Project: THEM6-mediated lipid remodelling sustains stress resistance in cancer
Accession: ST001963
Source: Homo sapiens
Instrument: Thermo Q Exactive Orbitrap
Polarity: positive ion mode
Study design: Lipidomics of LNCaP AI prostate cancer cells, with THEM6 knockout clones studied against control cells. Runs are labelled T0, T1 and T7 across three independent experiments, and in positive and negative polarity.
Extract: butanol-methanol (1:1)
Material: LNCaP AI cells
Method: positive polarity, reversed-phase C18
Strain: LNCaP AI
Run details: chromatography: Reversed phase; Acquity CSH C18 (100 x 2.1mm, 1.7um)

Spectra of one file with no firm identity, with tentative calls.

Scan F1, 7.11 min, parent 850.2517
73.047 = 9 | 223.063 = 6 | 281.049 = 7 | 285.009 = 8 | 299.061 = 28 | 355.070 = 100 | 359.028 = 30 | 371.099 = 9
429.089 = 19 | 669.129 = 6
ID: Reads as siloxane background ion. Confidence 0.95.

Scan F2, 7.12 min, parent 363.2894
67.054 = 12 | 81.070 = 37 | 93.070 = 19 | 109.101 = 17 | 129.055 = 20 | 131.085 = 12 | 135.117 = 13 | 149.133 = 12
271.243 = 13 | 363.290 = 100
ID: Tentative composition C23H39O3+. Confidence 0.75.
Candidates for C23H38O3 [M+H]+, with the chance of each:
- COCC12CCC(C)CC1CCC1C3CCC(C(=O)OC)C3(C)CCC12, p=0.08
- CC(O)C1CCC2C3CC4OC(C)C5(CCC(C)(O)CC45)C3CCC12C, p=0.08
- CCOC(=O)COC1CCC2(C)C(CCC3C4CCCC4(C)CCC32)C1, p=0.04
- other, p=0.80
Peak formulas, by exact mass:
- 67.054 C5H7+
- 81.070 C6H9+
- 93.070 C7H9+
- 109.101 C8H13+
- 129.055 C6H9O3+
- 131.085 C10H11+
- 135.117 C10H15+
- 149.133 C11H17+
- 271.243 C20H31+ (loss of C3H8O3)
- 363.290 precursor

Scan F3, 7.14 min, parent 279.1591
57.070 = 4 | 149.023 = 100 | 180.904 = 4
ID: C16H23O4+; most likely C16H22O4 as [M+H]+. No structure assigned. Class: Benzene and substituted derivatives. Confidence 0.77.
Candidates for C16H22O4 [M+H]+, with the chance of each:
- Dibutyl phthalate, CCCCOC(=O)c1ccccc1C(=O)OCCCC, p=0.47
- Octyl hydrogen phthalate, CCCCCCCCOC(=O)c1ccccc1C(=O)O, p=0.09
- Diisobutyl phthalate, CC(C)COC(=O)c1ccccc1C(=O)OCC(C)C, p=0.05
- Butyl isobutyl phthalate, CCCCOC(=O)c1ccccc1C(=O)OCC(C)C, p=0.05
- other, p=0.34
Peak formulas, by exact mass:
- 57.070 C4H9+
- 149.023 C8H5O3+

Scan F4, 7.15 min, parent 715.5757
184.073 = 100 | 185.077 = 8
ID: Likely the lipid SM 35:2;O2 (C40H79N2O6P, [M+H]+). Confidence 0.86.
Peak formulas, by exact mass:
- 184.073 C5H15NO4P+

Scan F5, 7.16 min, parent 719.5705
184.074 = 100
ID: Likely the lipid SM 34:1;O3 (C39H79N2O7P, [M+H]+). Confidence 0.72.
Peak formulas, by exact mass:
- 184.074 C5H15NO4P+

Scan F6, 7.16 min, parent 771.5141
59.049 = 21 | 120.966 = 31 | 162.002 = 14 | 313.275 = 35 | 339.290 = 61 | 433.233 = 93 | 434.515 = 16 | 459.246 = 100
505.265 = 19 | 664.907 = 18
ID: Tentative composition C40H77NaO10P+. Class: Glycerophospholipids. Confidence 0.77.
Peak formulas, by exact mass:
- 59.049 C3H7O+
- 313.275 C19H37O3+
- 339.290 C21H39O3+
- 433.233 C19H39NaO7P+

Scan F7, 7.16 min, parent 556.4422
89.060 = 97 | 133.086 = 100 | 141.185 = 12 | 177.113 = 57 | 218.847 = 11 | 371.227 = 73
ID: [M+NH4]+ of C28H58O9; probably Octaethylene glycol monododecyl ether, CCCCCCCCCCCCOCCOCCOCCOCCOCCOCCOCCOCCO or a near isomer. Class: Organooxygen compounds. Confidence 0.75.
Candidates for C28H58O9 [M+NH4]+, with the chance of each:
- Octaethylene glycol monododecyl ether, CCCCCCCCCCCCOCCOCCOCCOCCOCCOCCOCCOCCO, p=0.75
- other, p=0.25
Peak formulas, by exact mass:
- 89.060 C4H9O2+
- 133.086 C6H13O3+
- 177.113 C8H17O4+
- 371.227 C16H35O9+

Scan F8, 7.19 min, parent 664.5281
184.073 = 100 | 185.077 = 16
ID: Likely the lipid PC O-28:0 (C36H74NO7P, [M+H]+). Confidence 0.75.
Peak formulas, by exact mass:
- 184.073 C5H15NO4P+
